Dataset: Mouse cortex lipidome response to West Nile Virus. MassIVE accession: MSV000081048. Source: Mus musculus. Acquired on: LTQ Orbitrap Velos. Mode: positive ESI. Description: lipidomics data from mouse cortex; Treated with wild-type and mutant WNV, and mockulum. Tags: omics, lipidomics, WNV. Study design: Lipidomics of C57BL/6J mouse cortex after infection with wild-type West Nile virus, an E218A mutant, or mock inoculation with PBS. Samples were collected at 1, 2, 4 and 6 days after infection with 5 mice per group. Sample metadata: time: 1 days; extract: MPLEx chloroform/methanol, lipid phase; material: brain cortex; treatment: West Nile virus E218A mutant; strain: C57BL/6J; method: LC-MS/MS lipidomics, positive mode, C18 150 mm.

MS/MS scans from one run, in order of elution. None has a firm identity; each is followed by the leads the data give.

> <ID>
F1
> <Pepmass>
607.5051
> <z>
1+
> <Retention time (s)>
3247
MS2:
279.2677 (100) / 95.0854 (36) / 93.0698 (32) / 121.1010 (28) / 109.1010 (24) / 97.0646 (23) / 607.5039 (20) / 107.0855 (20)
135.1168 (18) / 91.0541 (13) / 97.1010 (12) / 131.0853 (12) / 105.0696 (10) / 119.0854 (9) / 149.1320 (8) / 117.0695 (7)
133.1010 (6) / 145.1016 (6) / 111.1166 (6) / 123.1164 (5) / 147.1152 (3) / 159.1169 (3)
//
Assigned ions: 279.2677 C19H35O+, 95.0854 C7H11+, 93.0698 C7H9+. Tentative composition C41H67O3+.

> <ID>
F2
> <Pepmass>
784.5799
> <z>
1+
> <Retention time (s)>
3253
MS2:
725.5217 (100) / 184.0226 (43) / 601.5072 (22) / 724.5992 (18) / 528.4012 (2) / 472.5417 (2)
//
Tentative composition C44H83NO8P+. This scan alone may not settle the call. Some main peaks are unassigned, so the spectrum may be mixed.

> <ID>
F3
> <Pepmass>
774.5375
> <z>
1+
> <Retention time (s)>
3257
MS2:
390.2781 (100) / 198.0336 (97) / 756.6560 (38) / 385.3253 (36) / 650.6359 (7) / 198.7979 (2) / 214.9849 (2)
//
Tentative composition C45H77NO7P+. Estimated probability 0.59.

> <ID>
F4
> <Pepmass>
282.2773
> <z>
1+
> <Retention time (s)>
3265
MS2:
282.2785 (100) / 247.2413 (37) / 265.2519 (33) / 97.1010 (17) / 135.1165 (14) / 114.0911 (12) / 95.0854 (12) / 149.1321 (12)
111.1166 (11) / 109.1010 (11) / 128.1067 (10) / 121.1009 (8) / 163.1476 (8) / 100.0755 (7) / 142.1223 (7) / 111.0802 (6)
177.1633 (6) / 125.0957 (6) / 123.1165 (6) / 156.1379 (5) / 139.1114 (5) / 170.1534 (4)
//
Peaks explained: 265.2519 C18H33O+, 247.2413 C18H31+. Tentatively the lipid FA 18:1 amide (C18H35NO, [M+H]+). Estimated probability 0.51.

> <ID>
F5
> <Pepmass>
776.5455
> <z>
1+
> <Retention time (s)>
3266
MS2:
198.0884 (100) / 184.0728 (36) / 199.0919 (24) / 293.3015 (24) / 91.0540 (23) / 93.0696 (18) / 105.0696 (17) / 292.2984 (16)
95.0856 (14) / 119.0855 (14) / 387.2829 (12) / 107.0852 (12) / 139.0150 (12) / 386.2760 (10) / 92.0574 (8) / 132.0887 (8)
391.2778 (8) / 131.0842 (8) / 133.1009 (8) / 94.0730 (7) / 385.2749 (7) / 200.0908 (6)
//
Tentative composition C45H77NO7P+. What was isolated is the M+2 isotope of that ion. Estimated probability 0.52.

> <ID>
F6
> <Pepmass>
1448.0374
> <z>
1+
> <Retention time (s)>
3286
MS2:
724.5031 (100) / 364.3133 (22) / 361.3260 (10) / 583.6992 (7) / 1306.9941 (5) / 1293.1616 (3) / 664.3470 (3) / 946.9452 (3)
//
Tentative composition C82H149N2O14P2+. Another ion of the same compound would help confirm this. Some main peaks are unassigned, so the spectrum may be mixed.

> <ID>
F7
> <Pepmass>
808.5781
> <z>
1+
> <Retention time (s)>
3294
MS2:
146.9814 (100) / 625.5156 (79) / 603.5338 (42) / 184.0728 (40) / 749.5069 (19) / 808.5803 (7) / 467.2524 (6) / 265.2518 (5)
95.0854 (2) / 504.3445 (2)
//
Tentatively the lipid PC 36:2 (C44H84NO8P, [M+Na]+). This scan alone may not settle the call. Estimated probability 0.63.

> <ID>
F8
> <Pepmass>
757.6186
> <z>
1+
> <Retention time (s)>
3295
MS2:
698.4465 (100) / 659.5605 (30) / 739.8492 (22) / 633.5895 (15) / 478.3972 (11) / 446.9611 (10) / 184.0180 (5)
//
Tentative composition C43H86N2O6P+.

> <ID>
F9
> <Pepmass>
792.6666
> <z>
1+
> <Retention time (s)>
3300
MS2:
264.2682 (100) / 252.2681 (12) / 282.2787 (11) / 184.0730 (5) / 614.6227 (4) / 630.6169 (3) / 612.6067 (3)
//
Tentatively the lipid HexCer 42:2;O2 (C48H91NO8, [M+H-H2O]+). Estimated probability 0.55.

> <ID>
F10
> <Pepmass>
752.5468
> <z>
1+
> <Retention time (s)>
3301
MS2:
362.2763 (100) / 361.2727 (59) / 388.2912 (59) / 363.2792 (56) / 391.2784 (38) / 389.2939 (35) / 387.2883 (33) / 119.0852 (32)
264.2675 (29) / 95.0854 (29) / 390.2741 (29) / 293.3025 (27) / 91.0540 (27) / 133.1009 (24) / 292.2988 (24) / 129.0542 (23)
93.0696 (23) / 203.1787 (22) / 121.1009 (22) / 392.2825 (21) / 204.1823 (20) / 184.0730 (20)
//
Tentative composition C43H77NO7P+. What was isolated is the M+2 isotope of that ion. Estimated probability 0.67.

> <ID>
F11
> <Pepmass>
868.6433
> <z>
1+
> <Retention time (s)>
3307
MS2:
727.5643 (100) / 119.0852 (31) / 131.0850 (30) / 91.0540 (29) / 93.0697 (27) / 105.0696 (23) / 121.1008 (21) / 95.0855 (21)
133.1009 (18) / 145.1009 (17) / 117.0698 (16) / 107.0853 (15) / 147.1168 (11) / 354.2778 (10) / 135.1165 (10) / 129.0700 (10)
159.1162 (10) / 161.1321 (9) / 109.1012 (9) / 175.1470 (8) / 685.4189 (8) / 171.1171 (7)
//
Low-mass fragments fit 131.0850 C10H11+, 119.0852 C9H11+, 91.0540 C7H7+. Often a marker: 91.0540 (benzyl or tropylium); isomers are possible.

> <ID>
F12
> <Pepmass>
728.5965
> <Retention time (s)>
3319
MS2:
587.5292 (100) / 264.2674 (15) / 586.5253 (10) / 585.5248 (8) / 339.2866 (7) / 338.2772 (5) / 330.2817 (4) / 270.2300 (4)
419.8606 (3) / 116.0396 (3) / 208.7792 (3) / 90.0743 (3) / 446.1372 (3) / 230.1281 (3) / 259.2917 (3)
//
Tentative composition C42H82NO8+. This scan alone may not settle the call.

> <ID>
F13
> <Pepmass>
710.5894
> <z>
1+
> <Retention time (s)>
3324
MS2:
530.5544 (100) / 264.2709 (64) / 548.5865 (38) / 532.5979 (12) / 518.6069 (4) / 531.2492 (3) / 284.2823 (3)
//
Tentative composition C42H80NO7+. This scan alone may not settle the call.

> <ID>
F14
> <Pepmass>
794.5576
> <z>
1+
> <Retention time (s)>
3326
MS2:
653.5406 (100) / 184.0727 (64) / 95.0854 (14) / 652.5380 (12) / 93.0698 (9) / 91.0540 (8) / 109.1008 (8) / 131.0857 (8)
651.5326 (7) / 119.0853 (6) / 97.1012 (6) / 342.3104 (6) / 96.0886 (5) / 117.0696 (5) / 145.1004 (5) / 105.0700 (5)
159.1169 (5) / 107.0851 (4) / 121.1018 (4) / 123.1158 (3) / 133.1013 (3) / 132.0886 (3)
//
Mass differences fit C2H8NO4P to 653.5406. Low-mass fragments fit 95.0854 C7H11+, 93.0698 C7H9+, 91.0540 C7H7+.

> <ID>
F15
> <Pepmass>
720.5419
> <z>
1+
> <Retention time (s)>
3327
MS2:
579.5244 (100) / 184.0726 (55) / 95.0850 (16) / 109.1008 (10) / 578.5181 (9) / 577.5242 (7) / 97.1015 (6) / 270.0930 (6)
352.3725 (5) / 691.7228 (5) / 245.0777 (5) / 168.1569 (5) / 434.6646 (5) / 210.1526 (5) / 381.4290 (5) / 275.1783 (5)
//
Mass differences fit C2H8NO4P to 579.5244. Low-mass fragments fit 109.1008 C8H13+, 97.1015 C7H13+, 95.0850 C7H11+.

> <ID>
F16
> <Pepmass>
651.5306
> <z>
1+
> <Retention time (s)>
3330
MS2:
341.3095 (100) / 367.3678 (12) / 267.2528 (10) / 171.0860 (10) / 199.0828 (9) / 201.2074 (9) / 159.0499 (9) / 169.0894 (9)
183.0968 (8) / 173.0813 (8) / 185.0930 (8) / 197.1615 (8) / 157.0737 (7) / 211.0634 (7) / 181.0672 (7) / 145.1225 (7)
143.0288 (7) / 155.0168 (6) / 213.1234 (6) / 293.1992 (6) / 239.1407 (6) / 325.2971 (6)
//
Ion formula C43H71O4+; adduct and structure open. This scan alone may not settle the call. Some main peaks are unassigned, so the spectrum may be mixed.

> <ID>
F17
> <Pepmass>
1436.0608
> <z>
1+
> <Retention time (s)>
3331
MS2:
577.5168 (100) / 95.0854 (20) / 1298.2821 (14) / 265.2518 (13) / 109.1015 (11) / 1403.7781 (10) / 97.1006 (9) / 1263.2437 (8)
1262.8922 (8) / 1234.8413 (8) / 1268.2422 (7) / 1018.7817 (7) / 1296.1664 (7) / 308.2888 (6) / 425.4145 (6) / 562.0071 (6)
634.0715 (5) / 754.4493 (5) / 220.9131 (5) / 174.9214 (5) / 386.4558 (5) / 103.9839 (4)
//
Ion formula C78H153N2O16P2+; adduct and structure open. Another ion of the same compound would help confirm this. Some main peaks are unassigned, so the spectrum may be mixed.

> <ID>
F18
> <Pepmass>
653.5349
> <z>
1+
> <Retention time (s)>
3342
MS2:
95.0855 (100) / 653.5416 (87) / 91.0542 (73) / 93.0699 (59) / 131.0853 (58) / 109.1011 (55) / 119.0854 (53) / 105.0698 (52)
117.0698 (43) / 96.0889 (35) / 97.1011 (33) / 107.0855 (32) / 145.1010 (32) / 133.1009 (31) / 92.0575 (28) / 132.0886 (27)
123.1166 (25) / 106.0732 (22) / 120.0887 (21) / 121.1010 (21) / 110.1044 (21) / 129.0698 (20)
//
Low-mass fragments fit 95.0855 C7H11+, 93.0699 C7H9+, 91.0542 C7H7+. Often a marker: 91.0542 (benzyl or tropylium); isomers are possible.

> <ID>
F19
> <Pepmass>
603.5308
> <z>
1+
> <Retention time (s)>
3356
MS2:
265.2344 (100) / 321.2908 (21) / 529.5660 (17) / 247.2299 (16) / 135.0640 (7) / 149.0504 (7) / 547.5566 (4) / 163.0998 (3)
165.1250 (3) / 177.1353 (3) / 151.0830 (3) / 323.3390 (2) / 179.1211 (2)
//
Ion formula C39H71O4+; adduct and structure open. This scan alone may not settle the call.

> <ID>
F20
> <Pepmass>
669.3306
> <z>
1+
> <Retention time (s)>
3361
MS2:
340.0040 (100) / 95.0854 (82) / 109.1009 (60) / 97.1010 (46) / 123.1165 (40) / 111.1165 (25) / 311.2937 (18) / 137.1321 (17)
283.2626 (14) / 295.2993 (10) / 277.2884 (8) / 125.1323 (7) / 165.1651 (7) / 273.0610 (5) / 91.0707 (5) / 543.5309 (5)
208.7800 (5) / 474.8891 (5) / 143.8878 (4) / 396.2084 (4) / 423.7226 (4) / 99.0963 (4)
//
Low-mass fragments fit 109.1009 C8H13+, 97.1010 C7H13+, 95.0854 C7H11+.

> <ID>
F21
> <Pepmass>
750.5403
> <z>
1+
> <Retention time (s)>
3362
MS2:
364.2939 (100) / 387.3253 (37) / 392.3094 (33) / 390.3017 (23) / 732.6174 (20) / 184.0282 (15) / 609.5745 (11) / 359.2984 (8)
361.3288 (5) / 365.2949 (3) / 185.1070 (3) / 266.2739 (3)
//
Ion formula C43H77NO7P+; adduct and structure open. This scan alone may not settle the call.

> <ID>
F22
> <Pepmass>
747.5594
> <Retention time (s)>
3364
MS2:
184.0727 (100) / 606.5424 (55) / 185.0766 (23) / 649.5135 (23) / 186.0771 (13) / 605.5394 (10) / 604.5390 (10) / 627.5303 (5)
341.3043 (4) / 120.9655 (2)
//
Tentative composition C40H80N2O8P+. This scan alone may not settle the call. Estimated probability 0.76.
